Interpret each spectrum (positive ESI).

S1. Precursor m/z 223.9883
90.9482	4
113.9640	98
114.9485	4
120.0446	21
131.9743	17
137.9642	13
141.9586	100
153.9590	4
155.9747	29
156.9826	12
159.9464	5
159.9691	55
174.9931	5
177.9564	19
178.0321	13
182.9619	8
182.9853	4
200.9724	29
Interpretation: Likely inorganic or metal-containing ion. Estimated probability 0.80. Retention 6.8 min.

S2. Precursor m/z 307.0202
86.9904	4	C3H3OS+
100.9515	1
105.0008	3
141.9779	4	C5H4NS2+ (C8H7NO3 lost)
203.0273	28	C10H7N2OS+ (C3H4O2S lost)
219.9884	69	C10H6NOS2+ (C3H5NO2 lost)
229.0429	6	C12H9N2OS+ (CH2O2S lost)
261.0149	47	C12H9N2OS2+ (CH2O2 lost)
263.0305	3	C12H11N2OS2+ (CO2 lost)
307.0203	100	C13H11N2O3S2+ precursor
Interpretation: Tentatively O=C(O)C1CSC(c2csc(-c3ccccc3O)n2)=N1 (C13H10N2O3S2, [M+H]+). Estimated probability 0.55. Retention 7.2 min.
Possible structures for C13H10N2O3S2 [M+H]+ (probability): O=C(O)C1CSC(c2csc(-c3ccccc3O)n2)=N1 (0.55); C=COc1ccc2nc(C3=NC(C(=O)O)CS3)sc2c1 (0.06); O=C(O)C1CSC(C=Cc2nc3ccc(O)cc3s2)=N1 (0.03); something else (0.36)

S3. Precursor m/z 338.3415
81.0705	30	C6H9+
83.0862	40	C6H11+
95.0859	30	C7H11+
97.1015	45	C7H13+
107.0858	11	C8H11+
109.1015	23	C8H13+
111.0807	13	C7H11O+
111.1173	18	C8H15+
114.0917	14	C6H12NO+
121.1013	26	C9H13+
123.1171	13	C9H15+
125.0963	13	C8H13O+
135.1170	33	C10H15+
149.1322	18	C11H17+ (C11H27NO lost)
297.2410	13
303.3055	28	C22H39+ (H2O + NH3 lost)
321.3144	36	C22H41O+ (NH3 lost)
338.3416	100	C22H44NO+ precursor
Interpretation: Likely formula C22H43NO ([M+H]+, ion C22H44NO+). Estimated probability 0.95. Retention 8.2 min.

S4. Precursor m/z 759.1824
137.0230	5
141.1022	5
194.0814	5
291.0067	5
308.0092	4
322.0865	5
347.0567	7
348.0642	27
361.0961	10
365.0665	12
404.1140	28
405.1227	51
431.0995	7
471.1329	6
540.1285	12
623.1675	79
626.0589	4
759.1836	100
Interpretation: Low-mass fragments fit 141.1022 C7H13N2O+, 137.0230 C7H5O3+. Retention 7.6 min.

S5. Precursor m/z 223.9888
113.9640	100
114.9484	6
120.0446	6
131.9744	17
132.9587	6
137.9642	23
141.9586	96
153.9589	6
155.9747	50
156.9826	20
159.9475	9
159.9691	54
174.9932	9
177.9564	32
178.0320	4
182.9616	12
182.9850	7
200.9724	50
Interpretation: Likely inorganic or metal-containing ion. Estimated probability 0.80. Retention 7.5 min.

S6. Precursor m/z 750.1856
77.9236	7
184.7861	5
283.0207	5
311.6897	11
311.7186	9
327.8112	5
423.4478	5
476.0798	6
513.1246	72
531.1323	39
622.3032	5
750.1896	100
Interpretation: Candidate ion formulas, none certain: C37H36NO14S+, score 0.10. Retention 7.0 min.

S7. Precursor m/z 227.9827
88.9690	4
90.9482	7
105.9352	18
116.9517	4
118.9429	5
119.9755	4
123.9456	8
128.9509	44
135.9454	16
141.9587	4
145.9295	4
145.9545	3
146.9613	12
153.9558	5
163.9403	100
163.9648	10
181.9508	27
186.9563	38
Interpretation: Likely inorganic or metal-containing ion. Estimated probability 0.80. Retention 7.0 min.

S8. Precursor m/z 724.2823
137.0233	69	C7H5O3+
141.1022	20	C7H13N2O+
192.0654	7	C10H10NO3+
194.0811	91	C10H12NO3+
210.0760	26	C10H12NO4+
233.0920	15	C12H13N2O3+
237.1234	5	C12H17N2O3+
238.0708	9	C11H12NO5+
249.1232	7	C13H17N2O3+
251.1389	5	C13H19N2O3+
268.1656	4
277.1182	26	C14H17N2O4+
307.1762	10
351.2025	17
443.1921	26
487.2186	100
588.2659	9	C28H38N5O9+ (C7H4O3 lost)
724.2824	18	C35H42N5O12+ precursor
Interpretation: Tentative composition C35H42N5O12+. Estimated probability 0.59. Retention 6.9 min.

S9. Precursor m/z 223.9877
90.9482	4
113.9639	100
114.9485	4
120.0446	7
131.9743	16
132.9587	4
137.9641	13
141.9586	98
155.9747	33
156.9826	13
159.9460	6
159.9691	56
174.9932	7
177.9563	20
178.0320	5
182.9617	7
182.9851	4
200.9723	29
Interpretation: Likely inorganic or metal-containing ion. Estimated probability 0.80. Retention 7.0 min.

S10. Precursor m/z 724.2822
115.0869	11	C5H11N2O+
137.0235	81	C7H5O3+
141.1024	44	C7H13N2O+
159.1127	10	C7H15N2O2+
194.0813	100	C10H12NO3+
210.0755	23	C10H12NO4+
224.0555	14	C10H10NO5+
233.0916	19	C12H13N2O3+
277.1184	30	C14H17N2O4+
307.1768	10	C15H23N4O3+
311.6884	15
351.2029	21	C17H27N4O4+
365.0077	8
443.1928	16	C22H27N4O6+
487.2185	59
501.0168	9
588.2665	21	C28H38N5O9+ (C7H4O3 lost)
724.2823	47	C35H42N5O12+ precursor
Interpretation: Tentative composition C35H42N5O12+. Estimated probability 0.59. Retention 6.8 min.

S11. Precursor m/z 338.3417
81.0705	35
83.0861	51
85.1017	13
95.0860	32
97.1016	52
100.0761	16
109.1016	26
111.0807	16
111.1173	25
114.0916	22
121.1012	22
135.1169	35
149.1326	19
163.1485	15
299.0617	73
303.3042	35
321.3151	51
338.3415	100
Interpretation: Losses from the precursor: NH3 to 321.3151, H2O + NH3 to 303.3042. Low-mass fragments fit 135.1169 C10H15+, 121.1012 C9H13+, 114.0916 C6H12NO+, 111.1173 C8H15+, 111.0807 C7H11O+, 109.1016 C8H13+, 100.0761 C5H10NO+, 97.1016 C7H13+, 95.0860 C7H11+, 85.1017 C6H13+. Retention 8.0 min.

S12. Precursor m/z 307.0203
77.9238	1
86.9904	4	C3H3OS+
100.9516	1
105.0009	3	C3H5O2S+
141.9782	4	C5H4NS2+ (C8H7NO3 lost)
175.0341	1
203.0274	28	C10H7N2OS+ (C3H4O2S lost)
219.9886	70	C10H6NOS2+ (C3H5NO2 lost)
222.0228	1
229.0425	6	C12H9N2OS+ (CH2O2S lost)
255.8820	1
261.0151	44	C12H9N2OS2+ (CH2O2 lost)
263.0304	4	C12H11N2OS2+ (CO2 lost)
307.0205	100	C13H11N2O3S2+ precursor
Interpretation: Tentatively O=C(O)C1CSC(c2csc(-c3ccccc3O)n2)=N1 (C13H10N2O3S2, [M+H]+). Class: Carboxylic acids and derivatives. Estimated probability 0.55. Retention 7.1 min.
Possible structures for C13H10N2O3S2 [M+H]+ (probability): O=C(O)C1CSC(c2csc(-c3ccccc3O)n2)=N1 (0.55); C=COc1ccc2nc(C3=NC(C(=O)O)CS3)sc2c1 (0.06); O=C(O)C1CSC(C=Cc2nc3ccc(O)cc3s2)=N1 (0.03); something else (0.36)

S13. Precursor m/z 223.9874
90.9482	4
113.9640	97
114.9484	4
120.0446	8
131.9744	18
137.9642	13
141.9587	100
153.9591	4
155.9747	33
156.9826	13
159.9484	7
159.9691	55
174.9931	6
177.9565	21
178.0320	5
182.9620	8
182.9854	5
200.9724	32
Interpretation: Likely inorganic or metal-containing ion. Estimated probability 0.80. Retention 6.9 min.

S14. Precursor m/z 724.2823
115.0869	8	C5H11N2O+
137.0233	76	C7H5O3+
141.1022	33	C7H13N2O+
159.1128	8	C7H15N2O2+
192.0655	8	C10H10NO3+
194.0812	100	C10H12NO3+
210.0760	22	C10H12NO4+
220.0604	6	C11H10NO4+
233.0920	12	C12H13N2O3+
238.0709	6	C11H12NO5+
249.1232	6	C13H17N2O3+
277.1181	33	C14H17N2O4+
307.1762	13
351.2025	20
443.1922	20
487.2187	71
588.2663	23	C28H38N5O9+ (C7H4O3 lost)
724.2823	56	C35H42N5O12+ precursor
Interpretation: Tentative composition C35H42N5O12+. Estimated probability 0.59. Retention 6.9 min.

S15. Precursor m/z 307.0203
86.9905	3	C3H3OS+
105.0009	3
141.9779	3	C5H4NS2+ (C8H7NO3 lost)
203.0274	28	C10H7N2OS+ (C3H4O2S lost)
219.9886	67	C10H6NOS2+ (C3H5NO2 lost)
229.0432	5	C12H9N2OS+ (CH2O2S lost)
261.0151	43	C12H9N2OS2+ (CH2O2 lost)
263.0305	3	C12H11N2OS2+ (CO2 lost)
307.0205	100	C13H11N2O3S2+ precursor
Interpretation: Tentatively O=C(O)C1CSC(c2csc(-c3ccccc3O)n2)=N1 (C13H10N2O3S2, [M+H]+). Class: Carboxylic acids and derivatives. Estimated probability 0.55. Retention 7.3 min.
Possible structures for C13H10N2O3S2 [M+H]+ (probability): O=C(O)C1CSC(c2csc(-c3ccccc3O)n2)=N1 (0.55); C=COc1ccc2nc(C3=NC(C(=O)O)CS3)sc2c1 (0.06); O=C(O)C1CSC(C=Cc2nc3ccc(O)cc3s2)=N1 (0.03); something else (0.36)

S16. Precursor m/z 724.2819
137.0233	61	C7H5O3+
141.1023	18	C7H13N2O+
192.0658	5	C10H10NO3+
194.0812	87	C10H12NO3+
210.0761	23	C10H12NO4+
220.0602	4	C11H10NO4+
233.0921	11	C12H13N2O3+
237.1229	5	C12H17N2O3+
238.0713	8	C11H12NO5+
249.1225	6
251.1395	4	C13H19N2O3+
277.1180	26	C14H17N2O4+
307.1758	11
351.2029	15	C17H27N4O4+
443.1925	26
487.2187	100
588.2661	9	C28H38N5O9+ (C7H4O3 lost)
724.2827	23	C35H42N5O12+ precursor
Interpretation: Tentative composition C35H42N5O12+. Estimated probability 0.59. Retention 7.1 min.

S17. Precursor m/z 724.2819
137.0234	72	C7H5O3+
141.1022	22	C7H13N2O+
192.0659	7	C10H10NO3+
194.0813	95	C10H12NO3+
210.0762	28	C10H12NO4+
233.0916	14	C12H13N2O3+
238.0711	7	C11H12NO5+
249.1237	6	C13H17N2O3+
251.1392	6	C13H19N2O3+
277.1180	24	C14H17N2O4+
307.1759	12
311.6761	4
351.2031	18	C17H27N4O4+
443.1926	26
487.1478	5
487.2187	100
588.2598	9
724.2816	23	C35H42N5O12+ precursor
Interpretation: Tentative composition C35H42N5O12+. Estimated probability 0.59. Retention 7.2 min.

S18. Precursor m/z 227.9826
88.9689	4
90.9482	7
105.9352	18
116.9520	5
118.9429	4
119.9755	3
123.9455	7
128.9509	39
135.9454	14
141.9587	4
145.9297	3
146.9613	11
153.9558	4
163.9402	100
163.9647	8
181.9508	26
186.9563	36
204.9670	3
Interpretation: Likely inorganic or metal-containing ion. Estimated probability 0.80. Retention 6.9 min.

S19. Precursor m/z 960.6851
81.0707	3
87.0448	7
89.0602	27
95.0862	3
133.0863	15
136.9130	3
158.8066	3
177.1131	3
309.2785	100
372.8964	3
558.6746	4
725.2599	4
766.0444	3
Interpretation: Low-mass fragments fit 133.0863 C6H13O3+, 89.0602 C4H9O2+. Retention 8.8 min.

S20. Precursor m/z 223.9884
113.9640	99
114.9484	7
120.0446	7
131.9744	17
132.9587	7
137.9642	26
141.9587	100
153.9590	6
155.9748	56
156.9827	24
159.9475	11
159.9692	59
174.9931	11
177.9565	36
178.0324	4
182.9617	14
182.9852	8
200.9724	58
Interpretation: Likely inorganic or metal-containing ion. Estimated probability 0.80. Retention 7.6 min.

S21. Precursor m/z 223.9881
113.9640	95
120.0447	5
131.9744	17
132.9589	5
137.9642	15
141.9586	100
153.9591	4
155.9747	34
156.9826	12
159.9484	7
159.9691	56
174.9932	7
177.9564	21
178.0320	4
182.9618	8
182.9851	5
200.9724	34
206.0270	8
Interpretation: Likely inorganic or metal-containing ion. Estimated probability 0.80. Retention 7.1 min.

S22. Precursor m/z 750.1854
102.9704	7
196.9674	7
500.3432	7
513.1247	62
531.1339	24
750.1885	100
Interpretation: Candidate ion formulas, none certain: C23H43N3NaO19P2+, score 0.09. Retention 7.3 min.

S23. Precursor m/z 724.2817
137.0234	79	C7H5O3+
141.1023	25	C7H13N2O+
194.0813	92	C10H12NO3+
210.0761	26	C10H12NO4+
233.0928	19	C12H13N2O3+
238.0709	8	C11H12NO5+
249.1239	8	C13H17N2O3+
251.1391	9	C13H19N2O3+
277.1179	34	C14H17N2O4+
307.1762	9
311.6652	8
311.6974	8
351.2021	24
443.1946	27
487.2182	100
487.2862	6	C33H35N4+
588.2633	10
724.2850	31	C35H42N5O12+ precursor
Interpretation: Tentative composition C35H42N5O12+. Estimated probability 0.59. Retention 7.3 min.

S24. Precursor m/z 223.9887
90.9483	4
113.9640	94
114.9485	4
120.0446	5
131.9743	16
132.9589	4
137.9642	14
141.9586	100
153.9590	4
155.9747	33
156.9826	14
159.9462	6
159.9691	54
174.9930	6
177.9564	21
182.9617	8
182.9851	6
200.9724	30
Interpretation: Likely inorganic or metal-containing ion. Estimated probability 0.80. Retention 7.3 min.

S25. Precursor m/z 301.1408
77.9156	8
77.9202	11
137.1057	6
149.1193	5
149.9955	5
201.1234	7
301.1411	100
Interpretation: Tentative composition C16H22NaO4+. This scan alone may not settle the call. Retention 8.1 min.

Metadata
MS platform: Q Exactive
Run details: dose: 1 uM iron; material: siderophore standard mixture; run type: standard
Dataset: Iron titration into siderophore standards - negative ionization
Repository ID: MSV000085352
